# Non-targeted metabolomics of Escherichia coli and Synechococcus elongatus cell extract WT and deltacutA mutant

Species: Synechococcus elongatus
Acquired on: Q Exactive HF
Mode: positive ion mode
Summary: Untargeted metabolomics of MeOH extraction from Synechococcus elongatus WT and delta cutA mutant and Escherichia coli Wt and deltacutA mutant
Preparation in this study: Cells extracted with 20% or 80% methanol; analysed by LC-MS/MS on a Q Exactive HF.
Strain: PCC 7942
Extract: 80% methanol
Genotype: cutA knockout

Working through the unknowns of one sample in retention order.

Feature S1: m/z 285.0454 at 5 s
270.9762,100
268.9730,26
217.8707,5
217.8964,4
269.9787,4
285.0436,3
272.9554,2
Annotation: Likely inorganic or metal-containing ion.

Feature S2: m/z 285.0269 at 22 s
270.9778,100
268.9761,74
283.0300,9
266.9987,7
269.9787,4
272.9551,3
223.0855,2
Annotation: Likely inorganic or metal-containing ion.

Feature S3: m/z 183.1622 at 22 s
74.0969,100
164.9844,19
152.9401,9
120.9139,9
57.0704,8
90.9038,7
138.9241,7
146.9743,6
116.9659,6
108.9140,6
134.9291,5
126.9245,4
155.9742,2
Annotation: By mass alone: 74.0969 C4H12N+.

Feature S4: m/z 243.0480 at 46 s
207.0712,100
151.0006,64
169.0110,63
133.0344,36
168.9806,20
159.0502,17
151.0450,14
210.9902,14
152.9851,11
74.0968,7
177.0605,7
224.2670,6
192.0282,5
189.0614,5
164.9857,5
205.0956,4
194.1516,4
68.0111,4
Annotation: Mass differences fit HCl to 207.0712.

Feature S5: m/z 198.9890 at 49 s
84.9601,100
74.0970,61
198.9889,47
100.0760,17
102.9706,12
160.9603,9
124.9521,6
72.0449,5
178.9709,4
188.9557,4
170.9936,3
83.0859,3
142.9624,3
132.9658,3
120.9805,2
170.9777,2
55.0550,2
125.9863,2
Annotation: Not annotated.

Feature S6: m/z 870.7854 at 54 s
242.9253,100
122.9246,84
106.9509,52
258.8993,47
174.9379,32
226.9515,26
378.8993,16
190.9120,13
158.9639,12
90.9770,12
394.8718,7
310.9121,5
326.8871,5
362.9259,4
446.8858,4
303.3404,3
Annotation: Probably not a sample metabolite as such: salt cluster ion, C12O12F18Na5K2+.

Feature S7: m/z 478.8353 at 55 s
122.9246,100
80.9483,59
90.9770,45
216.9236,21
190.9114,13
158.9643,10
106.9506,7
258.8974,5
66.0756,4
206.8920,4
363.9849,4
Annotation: Likely inorganic or metal-containing ion.

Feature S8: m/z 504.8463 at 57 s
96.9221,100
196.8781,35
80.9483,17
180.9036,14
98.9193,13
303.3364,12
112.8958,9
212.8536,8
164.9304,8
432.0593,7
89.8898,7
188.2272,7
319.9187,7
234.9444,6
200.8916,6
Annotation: Likely inorganic or metal-containing ion.

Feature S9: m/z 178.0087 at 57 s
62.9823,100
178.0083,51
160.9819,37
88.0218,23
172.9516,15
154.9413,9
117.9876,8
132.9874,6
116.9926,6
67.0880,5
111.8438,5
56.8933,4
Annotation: Likely inorganic or metal-containing ion.

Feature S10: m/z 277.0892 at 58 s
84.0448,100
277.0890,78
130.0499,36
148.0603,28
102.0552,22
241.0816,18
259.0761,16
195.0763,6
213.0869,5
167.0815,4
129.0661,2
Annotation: By mass alone: 130.0499 C5H8NO3+, 102.0552 C4H8NO2+, 84.0448 C4H6NO+. Possible markers: 84.0448 (glutamate or glutamine fragment).

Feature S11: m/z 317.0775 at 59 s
188.0350,100 C5H11NNaO3S+
124.0370,48 C4H7NNaO2+
152.0318,41 C5H7NNaO3+
253.0791,39 C9H14N2NaO5+
317.0776,29 C10H18N2NaO6S+ (precursor)
235.0688,22
299.0673,16 C10H16N2NaO5S+
226.0555,14
272.0565,10 C9H15NNaO5S+
191.0794,8 C8H12N2NaO2+
139.0237,7 C3H7O6+
96.0063,7 C2H3NNaO2+
208.0586,5 C8H11NNaO4+
300.0505,5
208.0432,4
151.0479,3
152.9980,3
97.0141,3
136.0739,3
236.0538,3
105.0424,3
254.0449,3
Annotation: [M+Na]+ of C10H18N2O6S; best candidate, uncertain: gamma-Glutamyl-methionine sulfoxide, C[S+]([O-])CCC(NC(=O)CCC(N)C(=O)O)C(=O)O.
Possible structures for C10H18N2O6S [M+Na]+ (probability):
- gamma-Glutamyl-methionine sulfoxide, C[S+]([O-])CCC(NC(=O)CCC(N)C(=O)O)C(=O)O 0.51
- C[S+]([O-])CCC(NC(=O)C(N)CCC(=O)O)C(=O)O 0.04
- something else 0.45

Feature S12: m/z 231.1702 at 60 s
231.1700,100 C11H23N2O3+ (precursor)
130.0862,24 C6H12NO2+
84.0812,24 C5H10N+
126.0914,15 C7H12NO+
185.0918,10
102.0552,9 C4H8NO2+
60.0814,9 C3H10N+
172.0966,7 C8H14NO3+
84.0448,6 C4H6NO+
86.0969,4 C5H12N+
168.0652,4
60.0449,4 C2H6NO+
189.1595,4 C9H21N2O2+
56.0501,3 C3H6N+
128.1071,3 C7H14NO+
74.0607,3 C3H8NO+
85.0651,2 C5H9O+
154.0862,2 C8H12NO2+
214.0704,2
130.0500,2 C5H8NO3+
141.0659,2
116.0705,2 C5H10NO2+
Annotation: [M]+ of C11H23N2O3; best candidate, uncertain: (5-acetamido-5-carboxypentyl)-trimethylazanium, CC(=O)NC(CCCC[N+](C)(C)C)C(=O)O.
Possible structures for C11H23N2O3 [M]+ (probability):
- (5-acetamido-5-carboxypentyl)-trimethylazanium, CC(=O)NC(CCCC[N+](C)(C)C)C(=O)O 0.51
- something else 0.49

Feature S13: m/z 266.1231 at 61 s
134.0325,100
106.0501,88 C3H8NO3+
60.0450,46 C2H6NO+
87.0445,26 C4H7O2+
85.0288,21 C4H5O2+
85.0655,19 C5H9O+
88.0395,18 C3H6NO2+
220.0928,13
75.0448,9 C3H7O2+
216.0871,8 C9H14NO5+
98.0604,6 C5H8NO+
144.0655,5 C6H10NO3+
198.0746,5
172.0601,5 C7H10NO4+
71.0496,5 C4H7O+
120.0659,5 C4H10NO3+
74.0607,5 C3H8NO+
102.0552,5 C4H8NO2+
126.0551,4
Annotation: C10H20NO7+; most likely C10H19NO7 as [M+H]+. No structure assigned.

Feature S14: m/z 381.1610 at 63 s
134.0811,100 C5H12NO3+
86.0353,54
296.1336,23
60.0450,9 C2H6NO+
98.0603,9 C5H8NO+
116.0708,6 C5H10NO2+
117.0548,6 C5H9O3+
60.0562,6
85.0287,5 C4H5O2+
260.1122,4
114.0552,4
278.1232,4
176.0913,3
219.1084,3
99.0443,2
127.0389,2
145.0491,2
Annotation: Ion formula probably C13H25N4O9+.

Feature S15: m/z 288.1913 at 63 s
288.1913,100 C13H26N3O4+ (precursor)
84.0812,39 C5H10N+
130.0863,36 C6H12NO2+
60.0814,15 C3H10N+
189.1595,11 C9H21N2O2+
100.0395,8 C4H6NO2+
86.0968,7 C5H12N+
128.0314,5
187.1068,4
143.1178,4 C7H15N2O+
72.0448,4 C3H6NO+
85.0650,3 C5H9O+
143.1539,2 C8H19N2+
102.0915,2 C5H12NO+
141.1016,2 C7H13N2O+
167.1173,2 C9H15N2O+
144.1376,2 C8H18NO+
211.1437,2 C11H19N2O2+
69.0704,1
75.0556,1
125.1070,1
271.9759,1
Annotation: Ion formula probably C13H26N3O4+.
Possible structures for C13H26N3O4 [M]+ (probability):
- CC(=O)NCC(=O)NC(CCCC[N+](C)(C)C)C(=O)O (in silico) 0.17
- something else 0.83
